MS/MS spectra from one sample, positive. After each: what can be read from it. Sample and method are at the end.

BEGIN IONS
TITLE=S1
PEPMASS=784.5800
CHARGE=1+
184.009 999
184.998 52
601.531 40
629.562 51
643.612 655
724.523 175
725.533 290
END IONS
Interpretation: Ion formula probably C44H83NO8P+. A better scan would help confirm this. RT 51.2 min.
Peaks:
- 725.533 = C41H76NO7P+•
- 724.523 = C41H75NO7P+ (C3H8O lost)
- 184.998 = C7H6O4P+

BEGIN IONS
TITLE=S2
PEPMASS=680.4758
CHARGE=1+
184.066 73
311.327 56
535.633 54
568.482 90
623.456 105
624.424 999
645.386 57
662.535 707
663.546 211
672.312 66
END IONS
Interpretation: Ion formula probably C42H67NO4P+. Another ion of the same compound would help confirm this. RT 51.2 min.
Peaks:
- 624.424 = C39H61O4P+•
- 623.456 = C40H64O3P+ (C2H3NO lost)

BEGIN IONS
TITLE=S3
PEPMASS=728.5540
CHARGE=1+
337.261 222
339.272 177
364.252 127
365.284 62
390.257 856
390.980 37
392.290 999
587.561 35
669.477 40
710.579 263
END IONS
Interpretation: Ion formula probably C41H79NO7P+. RT 51.3 min.

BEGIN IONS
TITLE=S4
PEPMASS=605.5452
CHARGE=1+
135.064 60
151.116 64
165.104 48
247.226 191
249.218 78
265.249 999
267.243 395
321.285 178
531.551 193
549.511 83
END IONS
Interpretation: The ion is C39H73O4+. A better scan would help confirm this. RT 51.5 min.

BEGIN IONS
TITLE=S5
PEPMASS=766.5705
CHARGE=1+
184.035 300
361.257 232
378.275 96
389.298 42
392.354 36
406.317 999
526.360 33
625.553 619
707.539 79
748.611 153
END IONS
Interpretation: Ion formula probably C44H81NO7P+. A better scan would help confirm this. RT 51.5 min.
Peaks:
- 625.553 = C42H73O3+ (C2H8NO4P lost)
- 378.275 = C19H41NO4P+
- 184.035 = C4H11NO5P+

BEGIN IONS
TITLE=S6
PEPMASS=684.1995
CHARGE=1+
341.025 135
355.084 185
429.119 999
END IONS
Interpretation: Likely siloxane background ion. A better scan would help confirm this. RT 51.6 min.

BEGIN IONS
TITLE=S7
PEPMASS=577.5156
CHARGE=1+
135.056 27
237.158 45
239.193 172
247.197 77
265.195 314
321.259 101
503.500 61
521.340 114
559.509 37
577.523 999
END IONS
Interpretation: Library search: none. No formula scored well. RT 51.6 min.

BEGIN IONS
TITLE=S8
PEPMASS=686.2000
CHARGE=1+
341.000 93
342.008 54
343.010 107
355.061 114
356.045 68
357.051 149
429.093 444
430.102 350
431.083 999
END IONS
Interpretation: Likely siloxane background ion. A better scan would help confirm this. RT 51.8 min.

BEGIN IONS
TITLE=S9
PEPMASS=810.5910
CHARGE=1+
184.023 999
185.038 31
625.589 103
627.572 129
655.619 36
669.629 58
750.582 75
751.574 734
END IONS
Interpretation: Ion formula probably C46H85NO8P+. A better scan would help confirm this. RT 51.8 min.
Peaks:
- 625.589 = C43H77O2+ (C3H8NO6P lost)
- 184.023 = C7H6NO5+

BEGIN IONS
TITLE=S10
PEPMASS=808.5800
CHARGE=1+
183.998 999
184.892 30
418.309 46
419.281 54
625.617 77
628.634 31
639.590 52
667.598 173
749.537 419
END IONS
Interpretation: Ion formula probably C46H83NO8P+. Some main peaks are unassigned, so the spectrum may be mixed. RT 51.9 min.

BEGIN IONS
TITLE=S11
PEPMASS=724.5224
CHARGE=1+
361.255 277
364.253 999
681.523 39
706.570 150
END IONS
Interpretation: Ion formula probably C41H75NO7P+. RT 51.9 min.

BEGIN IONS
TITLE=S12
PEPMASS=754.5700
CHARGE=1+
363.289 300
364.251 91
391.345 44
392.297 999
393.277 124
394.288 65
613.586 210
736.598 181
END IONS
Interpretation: The ion is C43H81NO7P+. RT 52.0 min.

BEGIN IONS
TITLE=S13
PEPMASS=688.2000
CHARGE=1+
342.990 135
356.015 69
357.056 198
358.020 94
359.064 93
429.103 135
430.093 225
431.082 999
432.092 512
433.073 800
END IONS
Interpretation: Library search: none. Tentative formulas, best first: C33H38NO13S+ (score 0.29, explains 89%). RT 52.1 min.

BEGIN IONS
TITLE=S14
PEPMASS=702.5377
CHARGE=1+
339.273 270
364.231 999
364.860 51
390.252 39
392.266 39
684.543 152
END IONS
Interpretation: The ion is C39H77NO7P+. A better scan would help confirm this. RT 52.2 min.

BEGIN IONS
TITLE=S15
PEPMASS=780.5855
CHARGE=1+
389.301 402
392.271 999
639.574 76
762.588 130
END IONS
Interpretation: Ion formula probably C45H83NO7P+. A better scan would help confirm this. RT 52.2 min.

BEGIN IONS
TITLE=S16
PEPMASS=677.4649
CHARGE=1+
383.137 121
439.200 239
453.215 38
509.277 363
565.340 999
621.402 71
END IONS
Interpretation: Ion formula probably C43H66O4P+. RT 52.3 min.
Peaks:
- 621.402 = C39H58O4P+ (C4H8 lost)
- 565.340 = C35H50O4P+ (C8H16 lost)
- 509.277 = C31H42O4P+ (C12H24 lost)
- 439.200 = C26H32O4P+
- 383.137 = C22H24O4P+

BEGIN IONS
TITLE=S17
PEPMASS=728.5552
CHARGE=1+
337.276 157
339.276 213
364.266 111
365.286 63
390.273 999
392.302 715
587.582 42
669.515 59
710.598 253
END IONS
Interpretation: Ion formula probably C41H79NO7P+. RT 52.3 min.
Peaks:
- 669.515 = C39H74O6P+ (C2H5NO lost)
- 390.273 = C20H41NO4P+

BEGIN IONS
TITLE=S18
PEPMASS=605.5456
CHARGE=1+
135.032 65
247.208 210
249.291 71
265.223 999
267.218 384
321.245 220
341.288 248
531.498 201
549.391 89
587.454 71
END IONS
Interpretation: The ion is C39H73O4+. A better scan would help confirm this. RT 52.5 min.

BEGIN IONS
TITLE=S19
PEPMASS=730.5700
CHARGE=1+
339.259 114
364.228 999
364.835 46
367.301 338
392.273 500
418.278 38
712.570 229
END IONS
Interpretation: Ion formula probably C41H81NO7P+. A better scan would help confirm this. RT 52.8 min.

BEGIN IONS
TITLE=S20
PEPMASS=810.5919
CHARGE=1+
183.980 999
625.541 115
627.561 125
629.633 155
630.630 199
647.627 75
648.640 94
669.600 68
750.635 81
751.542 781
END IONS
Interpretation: Ion formula probably C46H85NO8P+. A better scan would help confirm this. RT 52.8 min.

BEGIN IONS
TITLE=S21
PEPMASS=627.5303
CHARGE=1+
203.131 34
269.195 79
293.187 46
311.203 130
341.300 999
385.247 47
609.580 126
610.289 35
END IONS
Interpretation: The ion is C41H71O4+. A better scan would help confirm this. Some main peaks are unassigned, so the spectrum may be mixed. RT 52.9 min.

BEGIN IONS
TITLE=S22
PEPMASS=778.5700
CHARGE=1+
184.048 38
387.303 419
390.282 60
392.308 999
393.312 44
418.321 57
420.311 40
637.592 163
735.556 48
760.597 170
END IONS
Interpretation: The ion is C45H81NO7P+. A better scan would help confirm this. RT 52.9 min.

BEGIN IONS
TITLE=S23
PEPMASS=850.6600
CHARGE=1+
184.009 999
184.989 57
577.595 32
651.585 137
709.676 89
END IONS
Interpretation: Ion formula probably C50H93NO7P+. A better scan would help confirm this. Some main peaks are unassigned, so the spectrum may be mixed. RT 52.9 min.

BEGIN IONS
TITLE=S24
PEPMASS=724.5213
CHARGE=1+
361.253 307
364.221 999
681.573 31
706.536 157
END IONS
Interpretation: The ion is C41H75NO7P+. A better scan would help confirm this. RT 53.2 min.
Peaks:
- 364.221 = C17H35NO5P+

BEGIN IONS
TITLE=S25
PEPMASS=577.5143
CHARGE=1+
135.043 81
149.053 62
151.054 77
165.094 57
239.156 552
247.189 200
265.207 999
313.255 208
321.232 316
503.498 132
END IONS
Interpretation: Ion formula probably C37H69O4+. A better scan would help confirm this. RT 53.2 min.

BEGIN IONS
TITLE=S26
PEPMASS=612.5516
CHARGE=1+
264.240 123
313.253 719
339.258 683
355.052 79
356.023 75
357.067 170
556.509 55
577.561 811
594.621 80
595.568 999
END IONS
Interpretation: The ion is C37H74NO5+. A better scan would help confirm this. Some main peaks are unassigned, so the spectrum may be mixed. RT 53.2 min.

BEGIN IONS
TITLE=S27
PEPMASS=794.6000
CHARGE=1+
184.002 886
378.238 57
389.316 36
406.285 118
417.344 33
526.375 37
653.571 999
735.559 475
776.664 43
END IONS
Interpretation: Ion formula probably C46H85NO7P+. RT 53.3 min.
Peaks:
- 653.571 = C43H75NO3+•
- 378.238 = C18H37NO5P+

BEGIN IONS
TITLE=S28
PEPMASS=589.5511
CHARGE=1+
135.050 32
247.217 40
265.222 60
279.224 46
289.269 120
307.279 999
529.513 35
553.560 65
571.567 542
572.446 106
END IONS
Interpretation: The ion is C39H73O3+. A better scan would help confirm this. Some main peaks are unassigned, so the spectrum may be mixed. RT 53.3 min.

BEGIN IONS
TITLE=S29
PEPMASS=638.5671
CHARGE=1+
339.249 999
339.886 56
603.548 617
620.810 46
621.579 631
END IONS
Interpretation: Ion formula probably C39H76NO5+. A better scan would help confirm this. Some main peaks are unassigned, so the spectrum may be mixed. RT 53.5 min.

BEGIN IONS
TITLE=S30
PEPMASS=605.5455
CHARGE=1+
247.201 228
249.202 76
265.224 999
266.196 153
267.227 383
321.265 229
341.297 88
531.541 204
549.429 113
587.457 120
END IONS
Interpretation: Ion formula probably C39H73O4+. A better scan would help confirm this. RT 53.6 min.

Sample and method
Source: Homo sapiens
MS platform: LTQ Orbitrap Velos
Preparation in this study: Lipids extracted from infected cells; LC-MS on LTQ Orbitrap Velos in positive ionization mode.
Dose: MOI 5
Method: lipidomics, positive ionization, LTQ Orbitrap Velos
Material: cells
Time: 12 h post-infection
Treatment: icSARS-CoV infection
Strain: 2B4
Data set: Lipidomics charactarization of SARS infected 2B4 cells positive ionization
